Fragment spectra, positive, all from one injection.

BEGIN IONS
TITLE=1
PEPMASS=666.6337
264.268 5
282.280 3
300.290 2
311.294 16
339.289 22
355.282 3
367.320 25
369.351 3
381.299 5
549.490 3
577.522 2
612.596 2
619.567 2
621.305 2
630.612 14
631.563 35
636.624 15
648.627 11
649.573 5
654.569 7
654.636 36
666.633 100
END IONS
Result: Losses from the precursor: H2O to 648.627, CH2O to 636.624, 2 H2O to 630.612. RT 511 s.

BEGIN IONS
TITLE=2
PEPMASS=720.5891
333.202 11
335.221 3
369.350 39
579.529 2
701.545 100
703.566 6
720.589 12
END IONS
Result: The ion is C47H78NO4+. A better scan would help confirm this. Much of the strong signal is not assigned to this ion. RT 534 s.

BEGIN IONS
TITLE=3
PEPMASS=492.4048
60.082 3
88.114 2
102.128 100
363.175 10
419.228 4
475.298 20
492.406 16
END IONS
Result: Tentative composition C30H54NO4+. A better scan would help confirm this. RT 538 s.
Peak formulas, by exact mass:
- 102.128 C6H16N+
- 492.406 C30H54NO4+ precursor

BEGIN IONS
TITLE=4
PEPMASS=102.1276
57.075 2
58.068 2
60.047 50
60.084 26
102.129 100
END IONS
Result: Tentative composition C6H16N+. RT 497 s.

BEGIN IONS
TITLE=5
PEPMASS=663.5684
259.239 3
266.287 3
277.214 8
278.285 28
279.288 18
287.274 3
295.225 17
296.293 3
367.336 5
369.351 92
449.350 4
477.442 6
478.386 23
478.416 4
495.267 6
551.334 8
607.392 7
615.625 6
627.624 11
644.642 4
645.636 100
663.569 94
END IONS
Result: The ion is C45H75O3+. RT 518 s.

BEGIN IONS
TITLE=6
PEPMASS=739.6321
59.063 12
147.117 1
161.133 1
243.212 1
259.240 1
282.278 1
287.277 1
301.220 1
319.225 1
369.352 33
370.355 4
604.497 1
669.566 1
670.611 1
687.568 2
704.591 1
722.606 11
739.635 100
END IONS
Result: Tentative composition C47H83N2O4+. Another ion of the same compound would help confirm this. RT 516 s.
Peak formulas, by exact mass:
- 319.225 C20H31O3+
- 369.352 C27H45+
- 722.606 C47H80NO4+ (loss of NH3)
- 739.635 C47H83N2O4+ precursor

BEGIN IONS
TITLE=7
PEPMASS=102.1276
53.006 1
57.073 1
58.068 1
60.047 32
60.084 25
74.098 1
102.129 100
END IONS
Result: Tentative composition C6H16N+. RT 515 s.

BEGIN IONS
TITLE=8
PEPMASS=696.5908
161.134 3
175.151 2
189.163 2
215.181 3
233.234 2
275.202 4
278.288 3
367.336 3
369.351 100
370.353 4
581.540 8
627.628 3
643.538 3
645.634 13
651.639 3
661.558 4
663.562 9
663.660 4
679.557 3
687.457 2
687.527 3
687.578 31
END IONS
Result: Likely the lipid CE 18:3;O2 (C45H74O4, [M+NH4]+). RT 518 s.
Peak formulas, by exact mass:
- 369.351 C27H45+

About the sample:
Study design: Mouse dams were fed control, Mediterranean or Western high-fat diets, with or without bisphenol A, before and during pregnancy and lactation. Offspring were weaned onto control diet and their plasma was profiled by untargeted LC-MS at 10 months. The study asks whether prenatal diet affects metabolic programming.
Sample metadata: run type: pooled QC
Study: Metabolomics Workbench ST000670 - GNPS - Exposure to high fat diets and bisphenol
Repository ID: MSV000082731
